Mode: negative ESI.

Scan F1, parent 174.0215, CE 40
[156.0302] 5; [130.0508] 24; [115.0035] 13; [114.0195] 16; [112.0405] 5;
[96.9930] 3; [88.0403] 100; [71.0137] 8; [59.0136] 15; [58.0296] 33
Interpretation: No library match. Formula: undetermined. The spectrum may be mixed. Elutes at 560 s.

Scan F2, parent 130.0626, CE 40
[88.0403] 100 [C3H6NO2- (loss of CH2N2)]; [58.0296] 70 [C2H4NO- (loss of C2H4N2O)]
Interpretation: Tentative composition C4H8N3O2-. Another ion of the same compound would help confirm this. (p = 0.87) The spectrum may be mixed. Elutes at 560 s.

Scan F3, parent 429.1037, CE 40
[329.7092] 6; [286.8240] 6; [214.0488] 100 [C5H13NO6P-]; [152.9952] 13 [C3H6O5P-]; [140.0117] 53 [C2H7NO4P-];
[101.1328] 5 [C7H17-]; [78.9590] 55 [O3P-]; [50.0738] 5
Interpretation: Tentative composition C10H27N2O12P2-. (p = 0.78). Elutes at 562 s.

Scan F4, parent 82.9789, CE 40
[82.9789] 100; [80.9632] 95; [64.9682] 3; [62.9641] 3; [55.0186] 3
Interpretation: Reads as inorganic or metal-containing ion. (p = 0.65). Elutes at 557 s.

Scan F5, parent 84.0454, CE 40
[84.0454] 100 [C4H6NO- (precursor)]; [62.7206] 6; [57.0343] 97 [C3H5O- (loss of HCN)]
Interpretation: The ion is C4H6NO-. Another ion of the same compound would help confirm this. (p = 0.97) The spectrum may be mixed. Elutes at 558 s.

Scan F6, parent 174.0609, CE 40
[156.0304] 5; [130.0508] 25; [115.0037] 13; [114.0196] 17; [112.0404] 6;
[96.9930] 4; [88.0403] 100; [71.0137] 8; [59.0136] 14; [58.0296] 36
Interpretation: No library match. Formula: undetermined. The spectrum may be mixed. Elutes at 562 s.

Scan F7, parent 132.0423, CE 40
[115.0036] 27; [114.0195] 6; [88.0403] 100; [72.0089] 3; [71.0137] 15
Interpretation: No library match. Formula: undetermined. The spectrum may be mixed. Elutes at 559 s.

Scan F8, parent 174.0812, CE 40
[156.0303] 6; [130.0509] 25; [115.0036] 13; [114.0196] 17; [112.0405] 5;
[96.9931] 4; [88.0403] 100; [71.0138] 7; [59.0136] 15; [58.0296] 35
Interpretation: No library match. Formula: undetermined. The spectrum may be mixed. Elutes at 561 s.

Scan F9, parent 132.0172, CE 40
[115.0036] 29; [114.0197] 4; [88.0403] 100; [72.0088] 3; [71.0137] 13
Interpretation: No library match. Formula: undetermined. The spectrum may be mixed. Elutes at 560 s.

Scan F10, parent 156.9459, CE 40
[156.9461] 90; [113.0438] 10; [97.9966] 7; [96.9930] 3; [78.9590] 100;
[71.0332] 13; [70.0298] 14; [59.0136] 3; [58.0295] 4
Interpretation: Reads as inorganic or metal-containing ion. (p = 0.80) The spectrum may be mixed. Elutes at 563 s.

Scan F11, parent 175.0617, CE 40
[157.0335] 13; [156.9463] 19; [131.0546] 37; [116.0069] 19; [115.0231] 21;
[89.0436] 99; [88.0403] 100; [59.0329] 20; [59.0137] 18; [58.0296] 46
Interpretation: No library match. Formula: undetermined. The spectrum may be mixed. Elutes at 561 s.

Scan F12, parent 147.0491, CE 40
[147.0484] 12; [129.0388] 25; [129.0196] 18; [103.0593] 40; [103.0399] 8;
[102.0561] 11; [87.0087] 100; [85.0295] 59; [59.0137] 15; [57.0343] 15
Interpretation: [M-H]- of C5H9NO4, probably glutamic acid, NC(CCC(=O)O)C(=O)O. The selected precursor is its M+1 isotope peak. (p = 0.85) The spectrum may be mixed. Elutes at 557 s.

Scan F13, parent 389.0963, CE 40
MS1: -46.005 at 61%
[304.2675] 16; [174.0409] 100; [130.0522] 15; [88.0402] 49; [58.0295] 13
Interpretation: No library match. Formula: undetermined. Elutes at 558 s.

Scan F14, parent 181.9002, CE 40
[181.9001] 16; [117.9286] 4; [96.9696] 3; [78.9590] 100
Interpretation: Reads as inorganic or metal-containing ion. (p = 0.80) The spectrum may be mixed. Elutes at 560 s.

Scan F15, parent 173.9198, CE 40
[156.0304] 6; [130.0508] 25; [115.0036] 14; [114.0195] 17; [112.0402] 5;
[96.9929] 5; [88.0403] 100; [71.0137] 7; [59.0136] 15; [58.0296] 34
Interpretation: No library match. Formula: undetermined. The spectrum may be mixed. Elutes at 559 s.

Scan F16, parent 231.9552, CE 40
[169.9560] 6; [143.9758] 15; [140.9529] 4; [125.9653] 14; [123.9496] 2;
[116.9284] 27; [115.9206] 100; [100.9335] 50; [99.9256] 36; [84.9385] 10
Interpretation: Reads as inorganic or metal-containing ion. (p = 0.80). Elutes at 561 s.

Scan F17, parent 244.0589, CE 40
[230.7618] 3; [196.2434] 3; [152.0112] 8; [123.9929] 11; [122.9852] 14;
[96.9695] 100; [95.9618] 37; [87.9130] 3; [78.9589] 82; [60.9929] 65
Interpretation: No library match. Ranked ion formulas (unconfirmed): C6H15NO7P- (89% of fragment height). If C6H15NO7P-: main product ions: 152.0112 C3H7NO4P-, 122.9852 C2H4O4P-, 96.9695 H2O4P-, 78.9589 O3P-, 60.9929 CHO3-. Elutes at 560 s.

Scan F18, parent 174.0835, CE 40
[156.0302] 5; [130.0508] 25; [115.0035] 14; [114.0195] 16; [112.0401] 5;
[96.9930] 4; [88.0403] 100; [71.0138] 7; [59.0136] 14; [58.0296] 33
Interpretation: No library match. Formula: undetermined. The spectrum may be mixed. Elutes at 561 s.

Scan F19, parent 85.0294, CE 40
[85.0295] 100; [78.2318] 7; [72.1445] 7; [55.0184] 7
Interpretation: The ion is C4H5O2-. This scan alone may not settle the call. Elutes at 557 s.

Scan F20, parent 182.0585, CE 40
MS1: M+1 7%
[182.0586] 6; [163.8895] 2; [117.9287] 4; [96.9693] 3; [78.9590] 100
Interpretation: Reads as inorganic or metal-containing ion. (p = 0.80). Elutes at 559 s.

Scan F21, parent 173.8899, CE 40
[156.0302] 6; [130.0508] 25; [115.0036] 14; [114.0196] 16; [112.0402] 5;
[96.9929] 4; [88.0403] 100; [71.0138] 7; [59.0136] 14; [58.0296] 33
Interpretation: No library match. Formula: undetermined. The spectrum may be mixed. Elutes at 559 s.

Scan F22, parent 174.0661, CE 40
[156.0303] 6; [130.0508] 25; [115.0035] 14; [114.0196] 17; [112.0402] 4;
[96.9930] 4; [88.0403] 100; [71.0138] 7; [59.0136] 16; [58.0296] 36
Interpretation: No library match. Formula: undetermined. The spectrum may be mixed. Elutes at 561 s.

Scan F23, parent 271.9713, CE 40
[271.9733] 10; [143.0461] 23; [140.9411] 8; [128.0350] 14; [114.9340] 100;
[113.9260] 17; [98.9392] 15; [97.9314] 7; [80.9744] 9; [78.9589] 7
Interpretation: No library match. Formula: undetermined. Elutes at 562 s.

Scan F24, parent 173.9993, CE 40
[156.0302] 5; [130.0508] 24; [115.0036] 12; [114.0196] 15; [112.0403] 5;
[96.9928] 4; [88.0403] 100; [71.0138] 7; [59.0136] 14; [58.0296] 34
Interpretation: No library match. Formula: undetermined. The spectrum may be mixed. Elutes at 558 s.

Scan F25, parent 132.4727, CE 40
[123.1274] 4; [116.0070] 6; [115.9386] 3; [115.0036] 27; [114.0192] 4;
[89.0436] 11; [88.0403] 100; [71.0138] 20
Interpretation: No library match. Formula: undetermined. The spectrum may be mixed. Elutes at 562 s.

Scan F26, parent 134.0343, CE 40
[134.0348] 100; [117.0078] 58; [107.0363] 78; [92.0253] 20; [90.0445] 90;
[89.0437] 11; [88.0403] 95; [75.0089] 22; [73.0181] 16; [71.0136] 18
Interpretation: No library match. Formula: undetermined. Neutral losses: NH3 to 117.0078, CO2 to 90.0445. Elutes at 559 s.

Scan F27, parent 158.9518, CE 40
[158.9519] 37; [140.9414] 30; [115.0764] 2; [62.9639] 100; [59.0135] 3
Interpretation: Reads as inorganic or metal-containing ion. (p = 0.80). Elutes at 559 s.

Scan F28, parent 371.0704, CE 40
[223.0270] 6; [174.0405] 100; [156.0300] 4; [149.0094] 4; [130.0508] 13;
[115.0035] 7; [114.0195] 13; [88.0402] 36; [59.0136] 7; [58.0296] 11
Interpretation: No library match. Ranked ion formulas (unconfirmed): C18H15N2O5S- (77% of fragment height). The first would be C18H16N2O5S as [M-H]-. If C18H15N2O5S-: peaks explained: 174.0405 C6H8NO5-, 156.0300 C6H6NO4-, 130.0508 C5H8NO3-, 115.0035 C4H3O4-, 114.0195 C4H4NO3-, 88.0402 C3H6NO2-, 59.0136 C2H3O2-, 58.0296 C2H4NO-. Elutes at 561 s.

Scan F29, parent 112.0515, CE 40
[112.0515] 96 [C4H6N3O- (precursor)]; [70.0298] 100 [C3H4NO- (loss of CH2N2)]; [68.9957] 3; [68.0015] 3; [59.0135] 4
Interpretation: [M-H]- of C4H7N3O; best candidate, uncertain: Creatinine, CN1CC(=O)NC1=N. The call may need more than this one scan. (p = 0.63) The spectrum may be mixed. Elutes at 562 s.
Chance of each structure for C4H7N3O [M-H]-: Creatinine, CN1CC(=O)NC1=N (0.63) | other (0.37)

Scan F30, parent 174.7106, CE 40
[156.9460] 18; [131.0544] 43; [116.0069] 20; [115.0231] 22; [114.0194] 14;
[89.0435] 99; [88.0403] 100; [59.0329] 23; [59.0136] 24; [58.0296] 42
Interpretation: Reads as multiply charged ion. Another ion of the same compound would help confirm this. (p = 0.90) The spectrum may be mixed. Elutes at 559 s.

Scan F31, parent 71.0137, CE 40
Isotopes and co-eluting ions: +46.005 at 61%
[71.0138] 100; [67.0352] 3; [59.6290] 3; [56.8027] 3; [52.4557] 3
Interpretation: The ion is C3H3O2-. May be an in-source fragment. Elutes at 559 s.

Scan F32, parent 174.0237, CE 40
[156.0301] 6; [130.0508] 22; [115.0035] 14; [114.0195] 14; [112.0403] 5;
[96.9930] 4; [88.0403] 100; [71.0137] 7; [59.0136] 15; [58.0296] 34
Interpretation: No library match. Formula: undetermined. The spectrum may be mixed. Elutes at 561 s.

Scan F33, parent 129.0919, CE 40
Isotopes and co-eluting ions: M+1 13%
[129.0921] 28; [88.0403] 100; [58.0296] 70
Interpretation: C7H13O2-; most likely C7H14O2 as [M-H]-. No structure assigned. Much of the strong signal is not assigned to this ion. Elutes at 562 s.

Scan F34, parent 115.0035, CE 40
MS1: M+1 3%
[115.0039] 11 [C4H3O4- (precursor)]; [97.9308] 15; [72.0173] 20; [71.0500] 23; [71.0137] 100 [C3H3O2- (loss of CO2)]
Interpretation: C4H3O4-; most likely C4H4O4 as [M-H]-. No structure assigned. This scan alone may not settle the call. (p = 0.90). Elutes at 562 s.
Chance of each structure for C4H4O4 [M-H]-: Fumaric acid, O=C(O)C=CC(=O)O (0.29) | 3-hydroxy-4-oxobut-2-enoic acid, O=CC(O)=CC(=O)O (0.06) | 2-oxooxetane-3-carboxylic acid, O=C(O)C1COC1=O (0.03) | other (0.62)

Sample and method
Acquired on: Thermo Q Exactive HF-X Orbitrap
Study design: Untargeted metabolomics of mouse cortex and hippocampus compares normal daily sleep, rebound sleep after gentle sleep deprivation, and sickness sleep after LPS injection. All samples were collected at the same time of day to remove circadian effects.
Method: data-dependent MS/MS, negative mode
Run type: pooled QC
This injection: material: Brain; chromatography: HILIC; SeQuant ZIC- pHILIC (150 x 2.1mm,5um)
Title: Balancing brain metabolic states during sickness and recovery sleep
